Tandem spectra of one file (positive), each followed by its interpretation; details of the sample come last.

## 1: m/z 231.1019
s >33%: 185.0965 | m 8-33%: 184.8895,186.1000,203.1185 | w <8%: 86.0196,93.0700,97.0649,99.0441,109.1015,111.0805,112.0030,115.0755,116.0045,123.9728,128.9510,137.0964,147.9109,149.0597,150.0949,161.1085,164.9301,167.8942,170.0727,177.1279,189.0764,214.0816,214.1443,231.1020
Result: Ion C14H15O3+, likely [M+H]+ of C14H14O3; structure open. The call may need more than this one scan. Estimated probability 0.70. Observed at 265 s.
Peaks: 111.0805: C7H11O+ (loss of C7H4O2) | 115.0755: C6H11O2+ (loss of C8H4O) | 185.0965: C13H13O+ (loss of CH2O2) | 231.1020: precursor

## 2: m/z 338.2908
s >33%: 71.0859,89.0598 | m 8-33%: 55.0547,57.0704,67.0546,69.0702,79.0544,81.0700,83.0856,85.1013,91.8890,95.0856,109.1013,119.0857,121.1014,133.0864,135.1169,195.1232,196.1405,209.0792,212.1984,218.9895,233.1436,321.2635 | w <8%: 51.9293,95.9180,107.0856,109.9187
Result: Losses from the precursor: NH3 to 321.2635. Low-mass fragments fit 135.1169 C10H15+, 133.0864 C6H13O3+, 121.1014 C9H13+, 119.0857 C9H11+, 109.1013 C8H13+, 107.0856 C8H11+, 95.0856 C7H11+, 89.0598 C4H9O2+, 85.1013 C6H13+, 83.0856 C6H11+, 81.0700 C6H9+, 79.0544 C6H7+, 71.0859 C5H11+, 69.0702 C5H9+, 67.0546 C5H7+, 57.0704 C4H9+, 55.0547 C4H7+. Possible markers: 133.0864 (polyethylene glycol unit), 89.0598 (polyethylene glycol unit). Formula: undetermined. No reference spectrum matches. Observed at 302 s.

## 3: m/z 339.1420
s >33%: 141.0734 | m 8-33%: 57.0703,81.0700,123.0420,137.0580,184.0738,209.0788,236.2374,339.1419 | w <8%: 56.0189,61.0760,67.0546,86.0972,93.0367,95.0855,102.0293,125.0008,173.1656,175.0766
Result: Ion formula probably C15H24NaO7+. The call may need more than this one scan. Observed at 384 s.

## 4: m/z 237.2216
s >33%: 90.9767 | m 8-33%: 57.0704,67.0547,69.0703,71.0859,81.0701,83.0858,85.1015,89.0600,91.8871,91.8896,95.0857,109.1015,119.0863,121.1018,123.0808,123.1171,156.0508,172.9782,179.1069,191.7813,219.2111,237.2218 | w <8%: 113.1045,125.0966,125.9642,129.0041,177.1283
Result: The ion is C16H29O+. Estimated probability 0.93. Observed at 390 s.
Peaks: 57.0704: C4H9+ (loss of C12H20O) | 67.0547: C5H7+ (loss of C11H22O) | 69.0703: C5H9+ (loss of C11H20O) | 71.0859: C5H11+ (loss of C11H18O) | 81.0701: C6H9+ (loss of C10H20O) | 83.0858: C6H11+ (loss of C10H18O) | 85.1015: C6H13+ (loss of C10H16O) | 95.0857: C7H11+ (loss of C9H18O) | 109.1015: C8H13+ (loss of C8H16O) | 119.0863: C9H11+ (loss of C7H18O) | 121.1018: C9H13+ (loss of C7H16O) | 123.0808: C8H11O+ (loss of C8H18) | 123.1171: C9H15+ (loss of C7H14O) | 125.0966: C8H13O+ (loss of C8H16) | 219.2111: C16H27+ (loss of H2O) | 237.2218: precursor

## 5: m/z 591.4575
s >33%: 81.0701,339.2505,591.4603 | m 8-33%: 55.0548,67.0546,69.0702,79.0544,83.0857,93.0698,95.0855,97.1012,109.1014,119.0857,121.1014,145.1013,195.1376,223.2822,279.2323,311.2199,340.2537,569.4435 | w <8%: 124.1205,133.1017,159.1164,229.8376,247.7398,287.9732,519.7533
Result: Low-mass fragments fit 145.1013 C11H13+, 133.1017 C10H13+, 121.1014 C9H13+, 119.0857 C9H11+, 109.1014 C8H13+, 97.1012 C7H13+, 95.0855 C7H11+, 93.0698 C7H9+, 83.0857 C6H11+, 81.0701 C6H9+, 79.0544 C6H7+, 69.0702 C5H9+, 67.0546 C5H7+, 55.0548 C4H7+. Formula: undetermined. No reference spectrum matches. Observed at 434 s.

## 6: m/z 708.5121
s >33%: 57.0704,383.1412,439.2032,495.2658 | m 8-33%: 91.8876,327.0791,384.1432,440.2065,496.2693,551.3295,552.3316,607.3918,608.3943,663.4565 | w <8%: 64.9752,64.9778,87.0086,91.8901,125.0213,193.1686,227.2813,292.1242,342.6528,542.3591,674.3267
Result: Losses from the precursor: C2H7N to 663.4565. Low-mass fragments fit 57.0704 C4H9+. Ranked ion formulas (unconfirmed): C44H71NO4P+, score 0.17. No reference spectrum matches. Observed at 494 s.

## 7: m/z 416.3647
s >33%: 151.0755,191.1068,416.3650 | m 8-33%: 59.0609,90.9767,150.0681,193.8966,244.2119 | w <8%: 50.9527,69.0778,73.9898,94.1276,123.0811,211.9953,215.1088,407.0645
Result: Low-mass fragments fit 123.0811 C8H11O+, 59.0609 C2H7N2+. Formula: undetermined. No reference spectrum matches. Observed at 495 s.

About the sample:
Organism or sample type: Homo sapiens
MS platform: Q Exactive
Study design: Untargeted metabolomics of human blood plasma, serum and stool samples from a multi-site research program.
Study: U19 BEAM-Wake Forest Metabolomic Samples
